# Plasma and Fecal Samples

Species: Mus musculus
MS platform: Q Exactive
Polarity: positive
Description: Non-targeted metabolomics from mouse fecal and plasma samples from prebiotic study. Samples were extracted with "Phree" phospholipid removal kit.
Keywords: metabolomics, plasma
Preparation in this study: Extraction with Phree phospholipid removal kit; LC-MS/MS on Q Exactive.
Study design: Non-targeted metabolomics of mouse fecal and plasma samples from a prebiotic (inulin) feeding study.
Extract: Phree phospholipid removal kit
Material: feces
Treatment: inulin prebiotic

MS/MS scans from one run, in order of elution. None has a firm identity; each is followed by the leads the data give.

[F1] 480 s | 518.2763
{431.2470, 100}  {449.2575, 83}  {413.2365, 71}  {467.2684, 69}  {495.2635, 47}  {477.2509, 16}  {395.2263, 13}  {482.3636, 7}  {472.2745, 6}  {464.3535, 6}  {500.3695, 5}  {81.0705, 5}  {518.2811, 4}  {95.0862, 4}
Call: Fragments with one fitting formula: 81.0705 C6H9+. No formula scored well. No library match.

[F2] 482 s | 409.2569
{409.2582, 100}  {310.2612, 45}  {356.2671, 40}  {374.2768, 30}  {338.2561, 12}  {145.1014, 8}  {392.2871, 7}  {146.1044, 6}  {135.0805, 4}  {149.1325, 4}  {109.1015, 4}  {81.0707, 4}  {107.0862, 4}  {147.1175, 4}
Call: Best ion formula, uncertain: C21H38NaO6+. This ion alone may not settle the call. Much of the strong signal is not assigned to this ion.

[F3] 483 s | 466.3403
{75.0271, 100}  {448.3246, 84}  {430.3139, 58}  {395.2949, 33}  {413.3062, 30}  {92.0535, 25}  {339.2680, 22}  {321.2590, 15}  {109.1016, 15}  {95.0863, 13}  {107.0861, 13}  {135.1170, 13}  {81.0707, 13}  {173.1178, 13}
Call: Fragments with one fitting formula: 109.1016 C8H13+, 107.0861 C8H11+, 95.0863 C7H11+. No formula scored well. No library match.

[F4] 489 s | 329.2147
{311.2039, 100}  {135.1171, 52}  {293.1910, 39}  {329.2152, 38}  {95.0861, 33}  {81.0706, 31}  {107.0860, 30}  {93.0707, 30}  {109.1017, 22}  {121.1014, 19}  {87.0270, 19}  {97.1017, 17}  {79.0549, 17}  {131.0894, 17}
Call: Neutral losses: H2O to 311.2039. Main product ions: 311.2039 C18H31O2S+, 135.1171 C10H15+, 107.0860 C8H11+, 95.0861 C7H11+, 93.0707 C7H9+, 81.0706 C6H9+. Best ion formula, uncertain: C18H33O3S+. Confidence 0.76.

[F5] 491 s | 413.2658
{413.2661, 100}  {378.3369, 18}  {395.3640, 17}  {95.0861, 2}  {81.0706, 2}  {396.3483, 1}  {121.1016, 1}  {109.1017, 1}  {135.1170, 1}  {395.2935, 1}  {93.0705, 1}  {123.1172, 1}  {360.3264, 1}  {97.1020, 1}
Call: The ion is C24H38NaO4+. This ion alone may not settle the call.

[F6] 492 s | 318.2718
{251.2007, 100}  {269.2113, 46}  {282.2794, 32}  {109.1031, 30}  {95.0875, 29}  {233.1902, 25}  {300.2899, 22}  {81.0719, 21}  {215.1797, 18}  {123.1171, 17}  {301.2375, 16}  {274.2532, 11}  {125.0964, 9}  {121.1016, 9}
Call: No formula scored well. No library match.

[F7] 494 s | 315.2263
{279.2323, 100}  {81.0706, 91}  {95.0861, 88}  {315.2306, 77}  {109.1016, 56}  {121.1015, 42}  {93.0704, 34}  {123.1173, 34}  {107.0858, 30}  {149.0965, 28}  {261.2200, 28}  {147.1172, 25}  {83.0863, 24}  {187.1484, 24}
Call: Fragments with one fitting formula: 109.1016 C8H13+, 95.0861 C7H11+, 81.0706 C6H9+. No formula scored well. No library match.

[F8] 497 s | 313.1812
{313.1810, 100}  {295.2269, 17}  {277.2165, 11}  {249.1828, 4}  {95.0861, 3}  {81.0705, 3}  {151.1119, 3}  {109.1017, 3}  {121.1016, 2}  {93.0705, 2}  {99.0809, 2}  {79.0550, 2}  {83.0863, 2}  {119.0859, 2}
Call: Best ion formula, uncertain: C20H25O3+.

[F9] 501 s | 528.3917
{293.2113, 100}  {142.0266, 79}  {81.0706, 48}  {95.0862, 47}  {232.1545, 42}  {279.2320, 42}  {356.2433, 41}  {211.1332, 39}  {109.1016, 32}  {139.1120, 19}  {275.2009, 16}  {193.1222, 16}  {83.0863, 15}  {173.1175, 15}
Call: Fragments with one fitting formula: 109.1016 C8H13+, 95.0862 C7H11+, 81.0706 C6H9+. No formula scored well. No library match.

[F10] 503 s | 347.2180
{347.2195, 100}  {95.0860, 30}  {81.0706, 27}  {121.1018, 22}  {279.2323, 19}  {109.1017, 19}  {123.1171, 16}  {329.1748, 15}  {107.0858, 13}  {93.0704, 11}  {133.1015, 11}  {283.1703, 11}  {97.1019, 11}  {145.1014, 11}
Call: Main product ions: 279.2323 C18H31O2+, 121.1018 C9H13+, 95.0860 C7H11+, 81.0706 C6H9+. C19H32NaO4+; most likely C19H32O4 as [M+Na]+. No structure assigned. Confidence 0.75.

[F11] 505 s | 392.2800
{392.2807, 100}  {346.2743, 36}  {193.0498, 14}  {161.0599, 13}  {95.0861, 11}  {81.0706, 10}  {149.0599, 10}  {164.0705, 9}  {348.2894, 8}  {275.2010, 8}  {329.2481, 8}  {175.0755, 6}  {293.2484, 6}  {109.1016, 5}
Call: Neutral losses: CO2 to 348.2894, CH2O2 to 346.2743. Best ion formula, uncertain: C23H38NO4+. This scan alone may not settle the call. Confidence 0.78.

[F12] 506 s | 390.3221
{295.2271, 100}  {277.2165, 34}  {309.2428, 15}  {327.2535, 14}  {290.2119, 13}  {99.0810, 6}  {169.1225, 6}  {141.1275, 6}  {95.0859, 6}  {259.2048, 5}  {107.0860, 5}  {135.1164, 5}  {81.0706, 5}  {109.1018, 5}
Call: Formula candidates: C21H44NO5+ (94% of fragment height). Top candidate: [M+NH4]+ of C21H40O5. Under C21H44NO5+: assigned ions: 295.2271 C18H31O3+, 277.2165 C18H29O2+. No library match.

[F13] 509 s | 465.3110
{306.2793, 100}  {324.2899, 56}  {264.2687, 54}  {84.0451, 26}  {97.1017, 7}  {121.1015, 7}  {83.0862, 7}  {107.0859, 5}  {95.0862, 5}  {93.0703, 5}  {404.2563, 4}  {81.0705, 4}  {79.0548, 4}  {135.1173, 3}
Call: Fragments: 324.2899 C20H38NO2+, 306.2793 C20H36NO+. Likely the lipid PE-Cer 20:1;O2 (C22H45N2O6P, [M+H]+). Confidence 0.85.

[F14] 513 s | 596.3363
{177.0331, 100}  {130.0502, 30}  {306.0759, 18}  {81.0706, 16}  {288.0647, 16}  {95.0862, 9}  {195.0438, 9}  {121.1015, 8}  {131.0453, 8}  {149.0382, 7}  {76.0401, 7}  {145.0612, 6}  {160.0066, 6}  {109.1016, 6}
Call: Assigned ions: 131.0453 C4H7N2O3+, 130.0502 C5H8NO3+, 121.1015 C9H13+, 95.0862 C7H11+, 81.0706 C6H9+, 76.0401 C2H6NO2+. Best ion formula, uncertain: C30H50N3O7S+. Confidence 0.88.

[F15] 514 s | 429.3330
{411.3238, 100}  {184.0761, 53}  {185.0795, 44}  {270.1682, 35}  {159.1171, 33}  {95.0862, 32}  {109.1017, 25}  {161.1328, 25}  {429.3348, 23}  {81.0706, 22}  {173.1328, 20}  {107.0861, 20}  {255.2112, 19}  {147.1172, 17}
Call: Neutral losses: H2O to 411.3238. Fragments with one fitting formula: 159.1171 C12H15+, 109.1017 C8H13+, 95.0862 C7H11+. No formula scored well. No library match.

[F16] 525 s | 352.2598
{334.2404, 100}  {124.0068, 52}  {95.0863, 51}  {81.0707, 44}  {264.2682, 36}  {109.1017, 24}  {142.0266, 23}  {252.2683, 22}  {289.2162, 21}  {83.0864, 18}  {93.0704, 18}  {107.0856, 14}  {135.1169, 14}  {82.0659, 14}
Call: Fragments with one fitting formula: 109.1017 C8H13+, 95.0863 C7H11+, 81.0707 C6H9+. No formula scored well. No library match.

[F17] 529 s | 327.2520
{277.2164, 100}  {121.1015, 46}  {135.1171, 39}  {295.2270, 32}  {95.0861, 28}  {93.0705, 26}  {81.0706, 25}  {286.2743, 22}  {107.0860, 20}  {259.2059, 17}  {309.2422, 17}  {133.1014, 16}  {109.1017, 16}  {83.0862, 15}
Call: Neutral losses: H2O to 309.2422, CH4O to 295.2270. Fragment formulas: 277.2164 C18H29O2+, 121.1015 C9H13+. C19H35O4+; most likely C19H34O4 as [M+H]+. No structure assigned. Class: Fatty Acyls. Confidence 0.74.

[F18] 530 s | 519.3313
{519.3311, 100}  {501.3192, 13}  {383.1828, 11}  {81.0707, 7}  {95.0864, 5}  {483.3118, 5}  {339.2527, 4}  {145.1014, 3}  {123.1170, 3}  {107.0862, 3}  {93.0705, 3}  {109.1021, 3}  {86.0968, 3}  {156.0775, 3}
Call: Neutral losses: 2 H2O to 483.3118. Fragments with one fitting formula: 145.1014 C11H13+, 95.0864 C7H11+, 81.0707 C6H9+. No formula scored well. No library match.

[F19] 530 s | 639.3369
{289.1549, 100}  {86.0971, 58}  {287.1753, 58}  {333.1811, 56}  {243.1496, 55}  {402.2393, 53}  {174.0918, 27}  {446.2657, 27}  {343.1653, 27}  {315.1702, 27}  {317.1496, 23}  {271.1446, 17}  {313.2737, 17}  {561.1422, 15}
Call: Fragments with one fitting formula: 86.0971 C5H12N+. No formula scored well. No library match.

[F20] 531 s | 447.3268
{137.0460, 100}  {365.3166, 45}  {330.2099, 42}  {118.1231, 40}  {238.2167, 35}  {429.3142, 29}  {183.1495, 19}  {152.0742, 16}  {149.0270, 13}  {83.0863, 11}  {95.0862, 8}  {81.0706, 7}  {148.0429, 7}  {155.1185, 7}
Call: Fragments with one fitting formula: 118.1231 C6H16NO+, 95.0862 C7H11+, 83.0863 C6H11+. No formula scored well. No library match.

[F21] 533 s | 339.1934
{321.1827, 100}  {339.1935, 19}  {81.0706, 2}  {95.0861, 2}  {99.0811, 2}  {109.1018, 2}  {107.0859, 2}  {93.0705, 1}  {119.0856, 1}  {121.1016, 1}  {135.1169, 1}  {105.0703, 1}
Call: Neutral losses: H2O to 321.1827. C20H28NaO3+; most likely C20H28O3 as [M+Na]+. No structure assigned. Confidence 0.89.

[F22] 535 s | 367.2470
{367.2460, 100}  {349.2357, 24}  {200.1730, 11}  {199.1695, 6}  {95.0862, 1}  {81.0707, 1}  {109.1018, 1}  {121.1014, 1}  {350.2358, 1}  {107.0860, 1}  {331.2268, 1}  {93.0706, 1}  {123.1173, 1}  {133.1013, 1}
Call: Neutral losses: H2O to 349.2357. [M+Na]+ of C19H36O5; a weak lead is bempedoic acid, CC(C)(CCCCCC(O)CCCCCC(C)(C)C(=O)O)C(=O)O or something close to it. This scan alone may not settle the call. Confidence 0.62.
Chance of each structure for C19H36O5 [M+Na]+: bempedoic acid, CC(C)(CCCCCC(O)CCCCCC(C)(C)C(=O)O)C(=O)O 62%; 10-hydroxynonadecanedioic acid, O=C(O)CCCCCCCCC(O)CCCCCCCCC(=O)O 4%; something else 34%

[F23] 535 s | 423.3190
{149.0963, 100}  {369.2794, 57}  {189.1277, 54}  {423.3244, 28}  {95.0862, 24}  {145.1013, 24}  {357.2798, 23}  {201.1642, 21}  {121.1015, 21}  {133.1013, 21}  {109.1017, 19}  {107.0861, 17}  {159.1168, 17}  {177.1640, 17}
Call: Fragments with one fitting formula: 145.1013 C11H13+, 121.1015 C9H13+, 95.0862 C7H11+. No formula scored well. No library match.

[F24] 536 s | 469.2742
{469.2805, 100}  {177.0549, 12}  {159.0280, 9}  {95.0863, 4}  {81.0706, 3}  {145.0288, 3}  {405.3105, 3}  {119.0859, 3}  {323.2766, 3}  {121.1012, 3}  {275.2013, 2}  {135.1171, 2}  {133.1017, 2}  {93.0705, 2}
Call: Fragments with one fitting formula: 119.0859 C9H11+, 95.0863 C7H11+, 81.0706 C6H9+. No formula scored well. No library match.

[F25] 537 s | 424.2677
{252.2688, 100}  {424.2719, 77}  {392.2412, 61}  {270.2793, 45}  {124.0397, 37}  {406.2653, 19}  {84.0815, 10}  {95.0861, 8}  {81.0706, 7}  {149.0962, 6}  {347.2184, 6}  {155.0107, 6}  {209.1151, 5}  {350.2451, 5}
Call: Neutral losses: CH4O to 392.2412. Fragments with one fitting formula: 124.0397 C6H6NO2+, 95.0861 C7H11+, 84.0815 C5H10N+. No formula scored well. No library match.

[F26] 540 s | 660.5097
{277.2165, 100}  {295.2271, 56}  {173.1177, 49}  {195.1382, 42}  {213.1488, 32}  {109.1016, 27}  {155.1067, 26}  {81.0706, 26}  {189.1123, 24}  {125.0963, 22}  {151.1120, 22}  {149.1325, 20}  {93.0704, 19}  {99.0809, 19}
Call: Fragments with one fitting formula: 149.1325 C11H17+, 109.1016 C8H13+, 81.0706 C6H9+. Formula candidates: C42H66N3O3+ (95% of fragment height). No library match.

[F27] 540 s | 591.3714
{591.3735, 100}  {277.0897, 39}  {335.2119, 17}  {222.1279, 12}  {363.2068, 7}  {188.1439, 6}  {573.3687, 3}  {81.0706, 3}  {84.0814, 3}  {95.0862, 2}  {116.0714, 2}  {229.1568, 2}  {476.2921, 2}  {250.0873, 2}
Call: Fragments with one fitting formula: 95.0862 C7H11+, 84.0814 C5H10N+, 81.0706 C6H9+. No formula scored well. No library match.

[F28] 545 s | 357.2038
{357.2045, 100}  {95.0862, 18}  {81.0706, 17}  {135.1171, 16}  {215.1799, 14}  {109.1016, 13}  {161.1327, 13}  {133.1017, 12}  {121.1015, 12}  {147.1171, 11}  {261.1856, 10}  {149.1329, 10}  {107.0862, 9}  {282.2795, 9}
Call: Peaks explained: 215.1799 C16H23+, 135.1171 C10H15+, 95.0862 C7H11+, 81.0706 C6H9+. C20H30NaO4+; most likely C20H30O4 as [M+Na]+. No structure assigned. Confidence 0.75.

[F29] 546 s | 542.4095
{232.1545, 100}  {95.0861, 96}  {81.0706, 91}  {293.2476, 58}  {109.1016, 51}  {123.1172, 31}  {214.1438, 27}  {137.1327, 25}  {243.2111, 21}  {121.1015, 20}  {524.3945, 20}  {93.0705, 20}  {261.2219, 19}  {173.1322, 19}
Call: Fragments with one fitting formula: 109.1016 C8H13+, 95.0861 C7H11+, 81.0706 C6H9+. Formula candidates: C27H62NO5P2+ (96% of fragment height). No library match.
